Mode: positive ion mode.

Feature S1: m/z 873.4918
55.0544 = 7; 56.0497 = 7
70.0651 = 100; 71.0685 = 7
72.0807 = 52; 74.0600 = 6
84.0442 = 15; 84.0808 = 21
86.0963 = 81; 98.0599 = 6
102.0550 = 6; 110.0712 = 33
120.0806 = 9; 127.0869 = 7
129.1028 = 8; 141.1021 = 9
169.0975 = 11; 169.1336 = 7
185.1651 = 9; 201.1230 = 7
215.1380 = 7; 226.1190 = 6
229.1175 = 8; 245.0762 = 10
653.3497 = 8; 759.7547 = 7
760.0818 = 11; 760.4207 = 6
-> Best ion formula, uncertain: C39H69N8O14+. Retention 4.5 min.

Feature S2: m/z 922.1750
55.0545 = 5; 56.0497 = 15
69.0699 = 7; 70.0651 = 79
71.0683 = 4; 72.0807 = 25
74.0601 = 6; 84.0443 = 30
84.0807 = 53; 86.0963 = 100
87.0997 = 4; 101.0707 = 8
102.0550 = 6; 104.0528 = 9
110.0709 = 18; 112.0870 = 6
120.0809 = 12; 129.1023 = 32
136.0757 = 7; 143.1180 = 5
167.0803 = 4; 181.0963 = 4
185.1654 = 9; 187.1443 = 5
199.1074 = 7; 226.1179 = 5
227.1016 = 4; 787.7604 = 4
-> Small ions: 86.0963 C5H12N+, 84.0807 C5H10N+, 70.0651 C4H8N+. Possible markers: 86.0963 (leucine or isoleucine immonium), 84.0807 (lysine or pipecolate immonium), 70.0651 (proline immonium). Retention 4.6 min.

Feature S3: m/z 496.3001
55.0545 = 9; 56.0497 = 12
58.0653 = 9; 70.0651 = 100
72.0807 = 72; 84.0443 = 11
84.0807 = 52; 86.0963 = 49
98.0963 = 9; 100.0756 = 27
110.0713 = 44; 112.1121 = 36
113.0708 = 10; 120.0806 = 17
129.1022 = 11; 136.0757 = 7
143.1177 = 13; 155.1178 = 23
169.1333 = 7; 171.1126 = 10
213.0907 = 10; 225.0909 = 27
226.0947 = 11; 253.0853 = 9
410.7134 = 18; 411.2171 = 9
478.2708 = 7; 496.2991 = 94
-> Ion C28H39N4O4+, likely [M+H]+ of C28H38N4O4; structure open. The selected precursor is its M+1 isotope peak. Retention 3.8 min.

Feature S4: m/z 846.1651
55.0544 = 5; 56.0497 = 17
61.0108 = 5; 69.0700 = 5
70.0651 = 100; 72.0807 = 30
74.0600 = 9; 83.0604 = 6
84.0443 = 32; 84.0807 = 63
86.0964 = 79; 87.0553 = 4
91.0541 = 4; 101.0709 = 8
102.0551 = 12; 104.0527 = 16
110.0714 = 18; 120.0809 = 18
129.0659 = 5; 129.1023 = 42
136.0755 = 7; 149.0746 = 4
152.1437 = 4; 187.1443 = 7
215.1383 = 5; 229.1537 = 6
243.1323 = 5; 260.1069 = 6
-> Small ions: 86.0964 C5H12N+, 84.0807 C5H10N+, 70.0651 C4H8N+. Possible markers: 86.0964 (leucine or isoleucine immonium), 84.0807 (lysine or pipecolate immonium), 70.0651 (proline immonium). Retention 4.4 min.

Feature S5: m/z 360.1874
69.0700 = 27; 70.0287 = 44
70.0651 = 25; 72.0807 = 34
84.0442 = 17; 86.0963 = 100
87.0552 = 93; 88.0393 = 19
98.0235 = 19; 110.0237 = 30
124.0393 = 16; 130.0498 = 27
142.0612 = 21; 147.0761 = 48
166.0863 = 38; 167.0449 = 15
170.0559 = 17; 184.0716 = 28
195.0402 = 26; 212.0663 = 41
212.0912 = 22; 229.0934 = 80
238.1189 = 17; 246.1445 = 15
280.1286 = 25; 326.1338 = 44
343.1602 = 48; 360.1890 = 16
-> Precursor loses NH3 to 343.1602. [M+H]+ of C14H25N5O6; a weak lead is Asn-Asn-Ile, CCC(C)C(NC(=O)C(CC(N)=O)NC(=O)C(N)CC(N)=O)C(=O)O or something close to it. Likely class: Polypeptides. Retention 2.1 min.
Structure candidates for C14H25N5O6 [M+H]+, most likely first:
- Asn-Asn-Ile, CCC(C)C(NC(=O)C(CC(N)=O)NC(=O)C(N)CC(N)=O)C(=O)O: 0.30
- Asn-Asn-Leu, CC(C)CC(NC(=O)C(CC(N)=O)NC(=O)C(N)CC(N)=O)C(=O)O: 0.06
- something else: 0.64

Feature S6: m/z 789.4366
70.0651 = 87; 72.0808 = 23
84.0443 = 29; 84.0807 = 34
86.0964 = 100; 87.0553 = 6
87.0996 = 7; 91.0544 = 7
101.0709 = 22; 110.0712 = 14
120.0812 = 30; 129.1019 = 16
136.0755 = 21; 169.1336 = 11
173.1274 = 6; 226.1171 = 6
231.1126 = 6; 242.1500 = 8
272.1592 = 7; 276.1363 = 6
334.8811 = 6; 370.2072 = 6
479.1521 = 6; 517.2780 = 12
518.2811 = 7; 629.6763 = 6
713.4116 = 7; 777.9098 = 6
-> Best ion formula, uncertain: C37H58N9O10+. The selected precursor is its M+1 isotope peak. Retention 4.5 min.

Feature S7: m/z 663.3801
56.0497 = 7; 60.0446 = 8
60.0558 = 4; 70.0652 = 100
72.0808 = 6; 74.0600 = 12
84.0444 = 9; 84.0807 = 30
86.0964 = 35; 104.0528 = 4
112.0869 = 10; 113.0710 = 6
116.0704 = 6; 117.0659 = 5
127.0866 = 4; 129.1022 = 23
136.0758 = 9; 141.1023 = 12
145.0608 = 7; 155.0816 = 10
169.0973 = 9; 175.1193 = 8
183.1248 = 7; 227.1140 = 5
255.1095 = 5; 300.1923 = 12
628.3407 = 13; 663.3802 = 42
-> Small ions: 86.0964 C5H12N+, 84.0807 C5H10N+, 70.0652 C4H8N+. Possible markers: 86.0964 (leucine or isoleucine immonium), 84.0807 (lysine or pipecolate immonium), 70.0652 (proline immonium). Ranked ion formulas (unconfirmed): C30H55N4O12+ (score 0.09, explains 95%). Retention 3.7 min.

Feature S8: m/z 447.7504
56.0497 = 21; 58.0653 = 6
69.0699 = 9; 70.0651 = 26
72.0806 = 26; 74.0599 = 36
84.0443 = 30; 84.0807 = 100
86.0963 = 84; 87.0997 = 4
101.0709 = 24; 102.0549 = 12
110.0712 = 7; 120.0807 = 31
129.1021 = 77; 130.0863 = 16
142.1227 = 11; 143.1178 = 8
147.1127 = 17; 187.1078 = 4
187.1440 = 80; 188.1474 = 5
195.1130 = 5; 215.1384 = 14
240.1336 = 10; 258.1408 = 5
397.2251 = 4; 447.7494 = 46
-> Small ions: 129.1021 C6H13N2O+, 86.0963 C5H12N+, 84.0807 C5H10N+. Possible markers: 86.0963 (leucine or isoleucine immonium), 84.0807 (lysine or pipecolate immonium). Retention 3.1 min.

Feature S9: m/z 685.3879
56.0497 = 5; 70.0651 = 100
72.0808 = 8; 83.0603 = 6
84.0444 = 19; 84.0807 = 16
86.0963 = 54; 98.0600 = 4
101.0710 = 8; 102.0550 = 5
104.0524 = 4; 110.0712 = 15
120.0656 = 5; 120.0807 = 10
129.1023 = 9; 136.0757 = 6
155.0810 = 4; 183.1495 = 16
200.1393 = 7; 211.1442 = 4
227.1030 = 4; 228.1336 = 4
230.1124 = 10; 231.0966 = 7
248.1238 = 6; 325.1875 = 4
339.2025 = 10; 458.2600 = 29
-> Best ion formula, uncertain: C30H53N8O10+. Retention 4.0 min.

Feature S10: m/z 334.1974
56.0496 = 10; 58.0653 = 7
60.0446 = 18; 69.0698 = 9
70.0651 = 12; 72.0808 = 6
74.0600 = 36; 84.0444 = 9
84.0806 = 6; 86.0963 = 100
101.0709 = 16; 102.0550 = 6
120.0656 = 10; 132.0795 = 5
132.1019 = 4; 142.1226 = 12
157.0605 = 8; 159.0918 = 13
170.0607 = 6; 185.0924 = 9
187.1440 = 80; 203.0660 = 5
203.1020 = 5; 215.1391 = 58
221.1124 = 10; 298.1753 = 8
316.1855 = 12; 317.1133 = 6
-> Ion C14H28N3O6+, likely [M+H]+ of C14H27N3O6; structure open. Retention 2.2 min.
Structure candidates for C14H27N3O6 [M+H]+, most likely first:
- Ile-Thr-Thr, CCC(C)C(N)C(=O)NC(C(=O)NC(C(=O)O)C(C)O)C(C)O: 0.18
- something else: 0.82

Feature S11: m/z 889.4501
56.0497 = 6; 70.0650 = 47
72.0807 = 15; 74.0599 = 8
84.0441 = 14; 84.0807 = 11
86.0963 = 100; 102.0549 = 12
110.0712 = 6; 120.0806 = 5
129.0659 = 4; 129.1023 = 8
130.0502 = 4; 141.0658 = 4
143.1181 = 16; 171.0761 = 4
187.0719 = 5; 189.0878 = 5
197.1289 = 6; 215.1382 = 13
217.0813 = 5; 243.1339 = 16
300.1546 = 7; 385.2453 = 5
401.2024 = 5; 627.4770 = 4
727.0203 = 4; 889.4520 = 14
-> Best ion formula, uncertain: C38H65N8O16+. Retention 4.3 min.

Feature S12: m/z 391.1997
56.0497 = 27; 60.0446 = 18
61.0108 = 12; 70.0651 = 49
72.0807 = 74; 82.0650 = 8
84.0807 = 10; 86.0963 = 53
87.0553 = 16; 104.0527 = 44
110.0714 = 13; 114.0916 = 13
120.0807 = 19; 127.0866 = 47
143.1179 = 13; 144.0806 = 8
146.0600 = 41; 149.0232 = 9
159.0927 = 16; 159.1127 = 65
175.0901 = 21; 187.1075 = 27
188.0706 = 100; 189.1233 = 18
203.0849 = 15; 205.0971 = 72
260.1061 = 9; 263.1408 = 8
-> [M+H]+ of C19H26N4O5; a weak lead is CC(C)C(NC(=O)C(N)CO)C(=O)NC(Cc1c[nH]c2ccccc12)C(=O)O or something close to it. Retention 3.9 min.
Structure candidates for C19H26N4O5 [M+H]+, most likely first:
- CC(C)C(N)C(=O)NC(CO)C(=O)NC(Cc1c[nH]c2ccccc12)C(=O)O: 0.21
- CC(C)C(NC(=O)C(N)CO)C(=O)NC(Cc1c[nH]c2ccccc12)C(=O)O: 0.03
- something else: 0.76

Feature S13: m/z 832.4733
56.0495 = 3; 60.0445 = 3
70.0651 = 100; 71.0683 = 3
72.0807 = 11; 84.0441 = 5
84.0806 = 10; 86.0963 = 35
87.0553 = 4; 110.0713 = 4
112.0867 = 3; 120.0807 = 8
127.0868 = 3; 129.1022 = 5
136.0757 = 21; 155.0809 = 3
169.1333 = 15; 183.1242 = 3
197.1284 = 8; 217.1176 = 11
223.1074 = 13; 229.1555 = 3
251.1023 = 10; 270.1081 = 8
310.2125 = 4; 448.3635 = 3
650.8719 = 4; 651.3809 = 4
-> Small ions: 136.0757 C8H10NO+, 86.0963 C5H12N+, 70.0651 C4H8N+. Possible markers: 136.0757 (tyrosine immonium), 86.0963 (leucine or isoleucine immonium), 70.0651 (proline immonium). Retention 4.7 min.

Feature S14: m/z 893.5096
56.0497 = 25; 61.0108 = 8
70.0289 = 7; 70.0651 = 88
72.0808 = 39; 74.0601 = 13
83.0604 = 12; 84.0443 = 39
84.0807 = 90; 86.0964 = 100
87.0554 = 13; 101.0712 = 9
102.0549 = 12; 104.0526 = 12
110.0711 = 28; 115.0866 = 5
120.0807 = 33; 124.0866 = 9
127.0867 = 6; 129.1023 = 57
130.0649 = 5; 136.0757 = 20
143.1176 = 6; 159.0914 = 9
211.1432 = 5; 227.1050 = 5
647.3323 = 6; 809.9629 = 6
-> Small ions: 86.0964 C5H12N+, 84.0807 C5H10N+, 70.0651 C4H8N+. Possible markers: 86.0964 (leucine or isoleucine immonium), 84.0807 (lysine or pipecolate immonium), 70.0651 (proline immonium). Retention 4.8 min.

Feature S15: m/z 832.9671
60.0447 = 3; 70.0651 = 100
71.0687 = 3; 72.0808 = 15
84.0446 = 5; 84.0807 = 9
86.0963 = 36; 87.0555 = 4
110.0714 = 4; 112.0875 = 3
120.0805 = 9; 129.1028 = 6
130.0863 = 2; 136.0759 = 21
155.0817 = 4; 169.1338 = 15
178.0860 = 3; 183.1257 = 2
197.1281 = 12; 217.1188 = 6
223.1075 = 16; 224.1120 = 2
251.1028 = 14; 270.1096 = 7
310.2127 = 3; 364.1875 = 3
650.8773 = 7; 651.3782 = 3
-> Small ions: 136.0759 C8H10NO+, 86.0963 C5H12N+, 70.0651 C4H8N+. Possible markers: 136.0759 (tyrosine immonium), 86.0963 (leucine or isoleucine immonium), 70.0651 (proline immonium). Retention 4.7 min.

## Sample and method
Source: Mus musculus
MS platform: Q Exactive
Extract: 70% methanol
Material: cecum
Dataset: BAAT knockout mouse metabolome
